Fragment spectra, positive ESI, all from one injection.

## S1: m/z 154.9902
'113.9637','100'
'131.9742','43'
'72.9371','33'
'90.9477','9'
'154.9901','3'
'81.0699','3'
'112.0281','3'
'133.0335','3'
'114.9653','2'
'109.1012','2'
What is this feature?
Likely inorganic or metal-containing ion. (p = 0.80). Retention time: 2.3 min.

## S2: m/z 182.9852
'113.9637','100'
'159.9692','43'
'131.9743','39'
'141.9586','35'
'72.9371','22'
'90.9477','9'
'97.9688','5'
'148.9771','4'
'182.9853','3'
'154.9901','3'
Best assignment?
Likely inorganic or metal-containing ion. (p = 0.80). Retention time: 2.3 min.

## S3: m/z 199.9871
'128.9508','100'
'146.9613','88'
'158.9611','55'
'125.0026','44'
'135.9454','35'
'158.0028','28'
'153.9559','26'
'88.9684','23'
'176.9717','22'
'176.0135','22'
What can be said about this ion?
Likely iron adduct ion: FeC5H8N2O3+. (p = 0.95). Retention time: 2.2 min.

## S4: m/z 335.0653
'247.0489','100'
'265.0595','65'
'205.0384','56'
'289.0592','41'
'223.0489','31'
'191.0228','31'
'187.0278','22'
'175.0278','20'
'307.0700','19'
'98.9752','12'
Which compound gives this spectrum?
Likely metal adduct ion. (p = 0.75). Retention time: 2.2 min.

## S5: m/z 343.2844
'265.2528','100' C18H33O+
'71.0856','73' C5H11+
'57.0702','63' C4H9+
'247.2426','60' C18H31+
'69.0700','49' C5H9+
'83.0855','49' C6H11+
'97.1012','47' C7H13+
'95.0855','47' C7H11+
'135.1167','44' C10H15+
'85.1012','43' C6H13+
What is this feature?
[M+H]+ of C20H38O4; a weak lead is 9-acetyloxyoctadecanoic acid, CCCCCCCCCC(CCCCCCCC(=O)O)OC(C)=O or something close to it. (p = 0.51). Retention time: 2.2 min.
Possible structures for C20H38O4 [M+H]+ (probability): 0.04 9-acetyloxyoctadecanoic acid, CCCCCCCCCC(CCCCCCCC(=O)O)OC(C)=O; 0.04 12-acetyloxyoctadecanoic acid, CCCCCCC(CCCCCCCCCCC(=O)O)OC(C)=O; 0.04 8-acetyloxyoctadecanoic acid, CCCCCCCCCCC(CCCCCCC(=O)O)OC(C)=O; 0.03 10-acetyloxyoctadecanoic acid, CCCCCCCCC(CCCCCCCCC(=O)O)OC(C)=O; 0.85 none of these

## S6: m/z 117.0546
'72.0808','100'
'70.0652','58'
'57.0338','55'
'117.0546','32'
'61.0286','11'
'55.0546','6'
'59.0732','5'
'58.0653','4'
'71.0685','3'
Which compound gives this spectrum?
Losses from the precursor: C2H4O2 to 57.0338. Fragments with one fitting formula: 61.0286 C2H5O2+, 57.0338 C3H5O+, 55.0546 C4H7+. Retention time: 2.3 min.

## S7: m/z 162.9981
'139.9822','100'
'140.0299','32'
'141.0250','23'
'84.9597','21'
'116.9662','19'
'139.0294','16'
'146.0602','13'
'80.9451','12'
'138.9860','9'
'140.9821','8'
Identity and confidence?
Likely inorganic or metal-containing ion. (p = 0.80). Retention time: 2.2 min.

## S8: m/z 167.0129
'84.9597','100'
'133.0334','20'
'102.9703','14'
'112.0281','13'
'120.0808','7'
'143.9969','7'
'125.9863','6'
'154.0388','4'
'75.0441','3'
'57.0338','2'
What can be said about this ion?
Likely calcium adduct ion: CaC5H7N2O2+. This scan alone may not settle the call. (p = 0.84). Retention time: 2.2 min.

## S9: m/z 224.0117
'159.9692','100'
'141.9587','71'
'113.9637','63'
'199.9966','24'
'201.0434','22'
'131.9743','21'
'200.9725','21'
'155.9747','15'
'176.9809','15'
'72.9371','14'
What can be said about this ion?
Likely inorganic or metal-containing ion. (p = 0.80). Retention time: 2.3 min.

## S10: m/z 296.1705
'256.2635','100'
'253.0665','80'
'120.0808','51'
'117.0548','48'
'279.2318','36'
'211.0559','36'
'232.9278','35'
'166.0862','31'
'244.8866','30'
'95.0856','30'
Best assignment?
Fragments with one fitting formula: 117.0548 C5H9O3+, 95.0856 C7H11+. Retention time: 2.2 min.

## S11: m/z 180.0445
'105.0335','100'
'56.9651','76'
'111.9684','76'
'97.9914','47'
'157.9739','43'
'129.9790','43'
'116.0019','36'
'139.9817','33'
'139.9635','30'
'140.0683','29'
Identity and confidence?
No annotation. Retention time: 2.2 min.

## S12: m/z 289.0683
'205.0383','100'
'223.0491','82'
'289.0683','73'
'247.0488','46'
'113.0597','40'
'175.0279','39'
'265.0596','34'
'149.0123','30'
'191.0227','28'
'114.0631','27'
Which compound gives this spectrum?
The ion is C10H18KO7+. This ion alone may not settle the call. Some main peaks are unassigned, so the spectrum may be mixed. Retention time: 2.2 min.

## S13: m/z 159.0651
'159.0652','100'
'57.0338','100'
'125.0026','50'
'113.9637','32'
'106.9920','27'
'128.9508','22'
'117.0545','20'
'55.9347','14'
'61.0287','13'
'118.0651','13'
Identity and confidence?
Ion formula probably C7H11O4+. May be an in-source fragment. Retention time: 2.3 min.

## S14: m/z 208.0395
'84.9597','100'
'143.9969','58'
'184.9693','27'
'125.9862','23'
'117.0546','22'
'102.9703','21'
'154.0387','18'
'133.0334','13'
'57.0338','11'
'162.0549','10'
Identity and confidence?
Likely calcium adduct ion: CaC7H10N3O2+. (p = 0.66). Retention time: 2.3 min.

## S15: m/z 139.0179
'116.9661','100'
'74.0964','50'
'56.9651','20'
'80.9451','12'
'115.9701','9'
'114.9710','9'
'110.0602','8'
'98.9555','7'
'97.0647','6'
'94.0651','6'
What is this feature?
Unassigned. Retention time: 2.2 min.

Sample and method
Sample origin: Baboon
MS platform: Q Exactive
Study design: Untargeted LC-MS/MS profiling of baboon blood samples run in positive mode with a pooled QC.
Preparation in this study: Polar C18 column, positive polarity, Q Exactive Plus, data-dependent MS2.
Material: blood
Method: Polar C18, positive polarity, Q Exactive Plus, ddMS2
Study: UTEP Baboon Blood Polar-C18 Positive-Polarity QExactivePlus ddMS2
